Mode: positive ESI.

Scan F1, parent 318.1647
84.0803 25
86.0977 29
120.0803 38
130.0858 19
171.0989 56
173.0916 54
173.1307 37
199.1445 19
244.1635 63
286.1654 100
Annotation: Ion formula probably C13H24N3O6+. A better scan would help confirm this. Estimated probability 0.74. It comes off at 1.7 min.
Peaks:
84.0803 C5H10N+
130.0858 C6H12NO2+
173.0916 C7H13N2O3+
199.1445 C10H19N2O2+
244.1635 C11H22N3O3+ (loss of C2H2O3)

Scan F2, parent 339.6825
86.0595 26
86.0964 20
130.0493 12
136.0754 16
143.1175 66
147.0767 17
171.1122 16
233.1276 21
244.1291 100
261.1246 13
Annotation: Low-mass fragments fit 130.0493 C5H8NO3+, 86.0964 C5H12N+, 86.0595 C4H8NO+. No formula scored well. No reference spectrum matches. It comes off at 2.3 min.

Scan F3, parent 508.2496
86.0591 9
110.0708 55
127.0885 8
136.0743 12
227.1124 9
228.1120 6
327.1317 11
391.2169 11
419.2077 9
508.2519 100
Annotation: C22H34N7O7+; most likely C22H33N7O7 as [M+H]+. No structure assigned. A better scan would help confirm this. Estimated probability 0.78. It comes off at 2.0 min.
Peaks:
86.0591 C4H8NO+
110.0708 C5H8N3+
228.1120 C13H14N3O+
327.1317 C18H19N2O4+
391.2169 C16H31N4O7+
419.2077 C22H25N7O2+•
508.2519 precursor

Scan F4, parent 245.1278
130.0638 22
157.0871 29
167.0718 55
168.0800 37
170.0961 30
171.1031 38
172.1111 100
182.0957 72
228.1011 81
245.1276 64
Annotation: [M+H]+ of C14H16N2O2; a weak lead is CC1(C)NC(C(=O)O)Cc2c1[nH]c1ccccc21 or something close to it. Estimated probability 0.50. It comes off at 2.4 min.
Possible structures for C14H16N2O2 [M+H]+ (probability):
CC1(C)NC(C(=O)O)Cc2c1[nH]c1ccccc21, p=36%
CCC1NC(C(=O)O)Cc2c1[nH]c1ccccc21, p=18%
other, p=46%
Peaks:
130.0638 C9H8N+
157.0871 C11H11N+•
167.0718 C12H9N+•
168.0800 C12H10N+ (loss of C2H7NO2)
170.0961 C12H12N+ (loss of C2H5NO2)
171.1031 C12H13N+•
172.1111 C12H14N+ (loss of C2H3NO2)
182.0957 C13H12N+ (loss of CH5NO2)
228.1011 C14H14NO2+ (loss of NH3)
245.1276 precursor

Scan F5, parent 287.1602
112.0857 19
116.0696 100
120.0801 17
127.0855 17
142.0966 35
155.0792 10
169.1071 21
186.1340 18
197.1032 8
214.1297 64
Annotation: Low-mass fragments fit 116.0696 C5H10NO2+. No formula scored well. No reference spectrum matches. It comes off at 2.4 min.

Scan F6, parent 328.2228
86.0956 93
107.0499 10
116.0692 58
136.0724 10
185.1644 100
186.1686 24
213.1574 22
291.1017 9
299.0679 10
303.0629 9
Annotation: C16H30N3O4+; most likely C16H29N3O4 as [M+H]+. No structure assigned. Class: Carboxylic acids and derivatives. Estimated probability 0.81. It comes off at 2.0 min.
Possible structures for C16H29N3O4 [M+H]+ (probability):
Val-Ile-Pro, CCC(C)C(NC(=O)C(N)C(C)C)C(=O)N1CCCC1C(=O)O, p=18%
Ile-Val-Pro, CCC(C)C(N)C(=O)NC(C(=O)N1CCCC1C(=O)O)C(C)C, p=17%
Leu-Val-Pro, CC(C)CC(N)C(=O)NC(C(=O)N1CCCC1C(=O)O)C(C)C, p=12%
Val-Leu-Pro, CC(C)CC(NC(=O)C(N)C(C)C)C(=O)N1CCCC1C(=O)O, p=11%
other, p=42%
Peaks:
86.0956 C5H12N+
107.0499 C7H7O+
116.0692 C5H10NO2+
185.1644 C10H21N2O+

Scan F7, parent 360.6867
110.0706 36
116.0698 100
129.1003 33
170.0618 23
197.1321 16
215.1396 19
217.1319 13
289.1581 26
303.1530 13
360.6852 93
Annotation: Low-mass fragments fit 116.0698 C5H10NO2+. No formula scored well. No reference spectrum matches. It comes off at 1.8 min.

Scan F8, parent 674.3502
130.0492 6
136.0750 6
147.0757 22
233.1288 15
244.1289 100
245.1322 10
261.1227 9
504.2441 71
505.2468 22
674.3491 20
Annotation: [M+H]+ of C32H47N7O9; a weak lead is CC(N)C(=O)NC(C(=O)N1CCCC1C(=O)NC(Cc1ccc(O)cc1)C(=O)N1CCCC1C(=O)NC(CCC(N)=O)C(=O)O)C(C)C or something close to it. Estimated probability 0.51. It comes off at 2.3 min.
Possible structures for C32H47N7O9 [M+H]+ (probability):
CC(N)C(=O)NC(C(=O)N1CCCC1C(=O)NC(Cc1ccc(O)cc1)C(=O)N1CCCC1C(=O)NC(CCC(N)=O)C(=O)O)C(C)C, p=51%
other, p=49%
Peaks:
130.0492 C5H8NO3+
136.0750 C8H10NO+
147.0757 C5H11N2O3+
233.1288 C13H17N2O2+
261.1227 C14H17N2O3+
674.3491 precursor

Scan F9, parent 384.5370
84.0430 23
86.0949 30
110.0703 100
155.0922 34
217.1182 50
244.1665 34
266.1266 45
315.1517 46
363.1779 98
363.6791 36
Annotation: Low-mass fragments fit 86.0949 C5H12N+. No formula scored well. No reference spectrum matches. It comes off at 2.2 min.

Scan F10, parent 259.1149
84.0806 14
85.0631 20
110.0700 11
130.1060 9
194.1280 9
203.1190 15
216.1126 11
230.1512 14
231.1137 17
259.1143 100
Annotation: Low-mass fragments fit 84.0806 C5H10N+. No formula scored well. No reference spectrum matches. It comes off at 2.0 min.

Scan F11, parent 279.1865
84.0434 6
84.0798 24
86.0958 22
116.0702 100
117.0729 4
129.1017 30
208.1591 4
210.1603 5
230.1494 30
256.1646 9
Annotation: Ion formula probably C19H23N2+. A better scan would help confirm this. Much of the strong signal is not assigned to this ion. It comes off at 2.2 min.

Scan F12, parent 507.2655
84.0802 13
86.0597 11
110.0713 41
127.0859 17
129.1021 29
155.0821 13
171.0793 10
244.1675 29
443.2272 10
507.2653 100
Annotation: Low-mass fragments fit 86.0597 C4H8NO+, 84.0802 C5H10N+. No formula scored well. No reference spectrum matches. It comes off at 2.2 min.

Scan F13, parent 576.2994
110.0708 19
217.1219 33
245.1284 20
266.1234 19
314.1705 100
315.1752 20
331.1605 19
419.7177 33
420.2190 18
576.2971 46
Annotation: Ion formula probably C28H42N5O8+. A better scan would help confirm this. Estimated probability 0.55. It comes off at 2.1 min.
Peaks:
110.0708 C5H8N3+
217.1219 C14H17O2+
245.1284 C14H17N2O2+
314.1705 C14H24N3O5+
331.1605 C13H23N4O6+
576.2971 precursor

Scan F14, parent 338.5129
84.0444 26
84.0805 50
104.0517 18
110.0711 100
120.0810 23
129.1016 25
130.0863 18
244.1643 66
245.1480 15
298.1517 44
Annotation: Low-mass fragments fit 84.0805 C5H10N+, 84.0444 C4H6NO+. No formula scored well. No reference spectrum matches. It comes off at 2.1 min.

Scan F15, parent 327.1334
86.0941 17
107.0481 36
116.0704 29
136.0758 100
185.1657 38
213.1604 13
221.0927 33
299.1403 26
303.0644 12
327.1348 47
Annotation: [M+H]+ of C18H18N2O4; probably O=C1NC(Cc2ccc(O)cc2)C(=O)NC1Cc1ccc(O)cc1 or a near isomer. Class: Carboxylic acids and derivatives. Estimated probability 0.78. It comes off at 1.9 min.
Possible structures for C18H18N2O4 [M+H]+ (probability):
O=C1NC(Cc2ccc(O)cc2)C(=O)NC1Cc1ccc(O)cc1, p=78%
other, p=22%
Peaks:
107.0481 C7H7O+
116.0704 C5H10NO2+
136.0758 C8H10NO+
221.0927 C11H13N2O3+
299.1403 C17H19N2O3+ (loss of CO)
327.1348 precursor

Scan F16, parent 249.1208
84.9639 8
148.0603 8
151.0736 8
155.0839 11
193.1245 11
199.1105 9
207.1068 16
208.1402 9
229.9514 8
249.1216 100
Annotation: Ion formula C11H18N2NaO3+; adduct and structure open. Another ion of the same compound would help confirm this. It comes off at 2.0 min.

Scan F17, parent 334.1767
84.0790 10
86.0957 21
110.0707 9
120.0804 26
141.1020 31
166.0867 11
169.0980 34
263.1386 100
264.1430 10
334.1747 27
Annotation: [M+H]+ of C17H23N3O4; probably Ala-Pro-Phe, CC(N)C(=O)N1CCCC1C(=O)NC(Cc1ccccc1)C(=O)O or a near isomer. Class: Polypeptides. Estimated probability 0.72. It comes off at 2.3 min.
Possible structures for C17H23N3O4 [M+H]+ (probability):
Ala-Pro-Phe, CC(N)C(=O)N1CCCC1C(=O)NC(Cc1ccccc1)C(=O)O, p=72%
other, p=28%
Peaks:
86.0957 C5H12N+
110.0707 C5H8N3+
141.1020 C7H13N2O+
166.0867 C9H12NO2+
169.0980 C8H13N2O2+
263.1386 C14H19N2O3+ (loss of C3H5NO)
334.1747 precursor

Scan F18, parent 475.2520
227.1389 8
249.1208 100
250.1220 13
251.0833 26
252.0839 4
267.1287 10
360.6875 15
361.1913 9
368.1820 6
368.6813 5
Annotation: Ion formula C22H36N4NaO6+; adduct and structure open. A better scan would help confirm this. Estimated probability 0.92. It comes off at 1.8 min.

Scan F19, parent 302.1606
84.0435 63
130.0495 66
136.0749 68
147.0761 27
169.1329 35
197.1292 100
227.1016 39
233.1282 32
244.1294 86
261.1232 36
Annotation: Low-mass fragments fit 130.0495 C5H8NO3+. No formula scored well. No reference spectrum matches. It comes off at 2.2 min.

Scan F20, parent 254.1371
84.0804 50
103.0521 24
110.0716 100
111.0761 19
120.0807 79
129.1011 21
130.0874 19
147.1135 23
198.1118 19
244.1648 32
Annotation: Low-mass fragments fit 84.0804 C5H10N+. Candidate ion formulas, none certain: C13H20NO4+ 0.10. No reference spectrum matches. It comes off at 2.2 min.

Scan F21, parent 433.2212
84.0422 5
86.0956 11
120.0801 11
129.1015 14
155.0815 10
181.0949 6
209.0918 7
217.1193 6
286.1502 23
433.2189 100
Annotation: Ion formula probably C20H29N6O5+. Estimated probability 0.58. It comes off at 2.2 min.
Peaks:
86.0956 C5H12N+
129.1015 C6H13N2O+
155.0815 C7H11N2O2+
209.0918 C10H13N2O3+
286.1502 C11H20N5O4+
433.2189 precursor

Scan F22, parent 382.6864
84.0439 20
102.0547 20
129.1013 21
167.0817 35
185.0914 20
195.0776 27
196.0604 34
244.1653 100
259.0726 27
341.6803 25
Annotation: Low-mass fragments fit 102.0547 C4H8NO2+, 84.0439 C4H6NO+. No formula scored well. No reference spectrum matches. It comes off at 2.2 min.

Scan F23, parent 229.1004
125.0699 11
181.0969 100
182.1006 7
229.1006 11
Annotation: [M+H]+ of C10H16N2O2S; a weak lead is cyclo(methionylpropyl), CSCCC1NC(=O)C2CCCN2C1=O or something close to it. Estimated probability 0.60. It comes off at 2.1 min.
Possible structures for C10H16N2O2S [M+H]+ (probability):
cyclo(methionylpropyl), CSCCC1NC(=O)C2CCCN2C1=O, p=60%
other, p=40%
Peaks:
125.0699 C6H9N2O+
181.0969 C9H13N2O2+ (loss of CH4S)
229.1006 precursor

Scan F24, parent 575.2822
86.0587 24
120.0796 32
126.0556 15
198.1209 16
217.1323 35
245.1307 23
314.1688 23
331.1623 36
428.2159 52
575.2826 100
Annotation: [M+H]+ of C27H38N6O8; a weak lead is NC(=O)CCC(NC(=O)C1CCCN1C(=O)C1CCCN1C(=O)C(N)Cc1ccccc1)C(=O)NC(CO)C(=O)O or something close to it. Class: Polypeptides. A better scan would help confirm this. Estimated probability 0.70. It comes off at 2.0 min.
Possible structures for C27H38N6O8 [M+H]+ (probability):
NC(=O)CCC(NC(=O)C1CCCN1C(=O)C1CCCN1C(=O)C(N)Cc1ccccc1)C(=O)NC(CO)C(=O)O, p=70%
other, p=30%
Peaks:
126.0556 C6H8NO2+
198.1209 C7H14N6O+•
217.1323 C13H17N2O+
245.1307 C19H17+
575.2826 precursor

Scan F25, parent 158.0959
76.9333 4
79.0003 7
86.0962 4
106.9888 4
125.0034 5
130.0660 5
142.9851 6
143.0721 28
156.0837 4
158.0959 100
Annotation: Ion formula probably C11H12N+. May be an in-source fragment. It comes off at 1.7 min.

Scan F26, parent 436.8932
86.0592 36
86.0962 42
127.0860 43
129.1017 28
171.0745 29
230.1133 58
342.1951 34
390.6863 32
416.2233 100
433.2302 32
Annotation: Low-mass fragments fit 86.0962 C5H12N+, 86.0592 C4H8NO+. No formula scored well. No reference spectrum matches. It comes off at 2.1 min.

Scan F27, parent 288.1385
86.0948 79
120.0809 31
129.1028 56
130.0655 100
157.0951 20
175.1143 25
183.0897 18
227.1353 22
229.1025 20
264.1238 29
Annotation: Low-mass fragments fit 130.0655 C9H8N+, 129.1028 C6H13N2O+. No formula scored well. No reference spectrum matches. It comes off at 2.0 min.

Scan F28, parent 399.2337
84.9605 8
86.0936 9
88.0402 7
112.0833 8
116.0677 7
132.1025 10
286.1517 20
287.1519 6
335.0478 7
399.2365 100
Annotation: Ion formula probably C17H31N6O5+. A better scan would help confirm this. It comes off at 1.9 min.

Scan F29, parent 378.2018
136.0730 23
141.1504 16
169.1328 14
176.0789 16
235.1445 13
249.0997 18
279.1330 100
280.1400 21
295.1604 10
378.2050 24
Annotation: [M+H]+ of C19H27N3O5; a weak lead is Val-Pro-Tyr, CC(C)C(N)C(=O)N1CCCC1C(=O)NC(Cc1ccc(O)cc1)C(=O)O or something close to it. Class: Carboxylic acids and derivatives. A better scan would help confirm this. Estimated probability 0.57. It comes off at 1.8 min.
Possible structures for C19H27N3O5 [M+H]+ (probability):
Val-Pro-Tyr, CC(C)C(N)C(=O)N1CCCC1C(=O)NC(Cc1ccc(O)cc1)C(=O)O, p=57%
other, p=43%
Peaks:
169.1328 C9H17N2O+
235.1445 C13H19N2O2+
249.0997 C16H13N2O+
279.1330 C14H19N2O4+ (loss of C5H9NO)
280.1400 C14H20N2O4+•
378.2050 precursor

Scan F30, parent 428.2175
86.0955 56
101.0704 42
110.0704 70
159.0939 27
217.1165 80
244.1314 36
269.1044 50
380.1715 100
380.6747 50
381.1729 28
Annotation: Low-mass fragments fit 101.0704 C4H9N2O+, 86.0955 C5H12N+. No formula scored well. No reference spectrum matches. It comes off at 2.3 min.

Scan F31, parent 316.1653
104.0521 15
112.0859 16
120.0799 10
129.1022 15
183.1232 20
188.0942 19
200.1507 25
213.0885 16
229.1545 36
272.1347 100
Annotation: No formula scored well. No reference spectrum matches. It comes off at 2.3 min.

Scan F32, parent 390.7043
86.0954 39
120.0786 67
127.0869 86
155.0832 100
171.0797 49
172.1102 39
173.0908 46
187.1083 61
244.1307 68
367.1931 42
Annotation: Low-mass fragments fit 127.0869 C6H11N2O+, 86.0954 C5H12N+. No formula scored well. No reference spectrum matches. It comes off at 2.1 min.

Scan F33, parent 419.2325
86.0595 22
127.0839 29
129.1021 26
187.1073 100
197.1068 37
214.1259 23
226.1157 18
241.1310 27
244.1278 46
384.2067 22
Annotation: Low-mass fragments fit 86.0595 C4H8NO+. No formula scored well. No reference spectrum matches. It comes off at 2.1 min.

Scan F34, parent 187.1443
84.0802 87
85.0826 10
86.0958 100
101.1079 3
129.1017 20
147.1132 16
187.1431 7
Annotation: C9H19N2O2+; most likely C9H18N2O2 as [M+H]+. No structure assigned. Class: Carboxylic acids and derivatives. Estimated probability 0.82. It comes off at 2.3 min.
Peaks:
84.0802 C5H10N+
86.0958 C5H12N+
129.1017 C6H13N2O+ (loss of C3H6O)
147.1132 C6H15N2O2+ (loss of C3H4)
187.1431 precursor

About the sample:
Species named by the depositors: Homo sapiens
Acquired on: maXis
Setting: anaerobic
Method: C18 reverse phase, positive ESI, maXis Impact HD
Material: culture supernatant
Extract: SPE, 100% methanol elution
Strain: Gardnerella vaginalis JCP7719
Medium: brain heart infusion broth
Data set: HMP cultures full set
Tags: bacteria, cultures, gut
Repository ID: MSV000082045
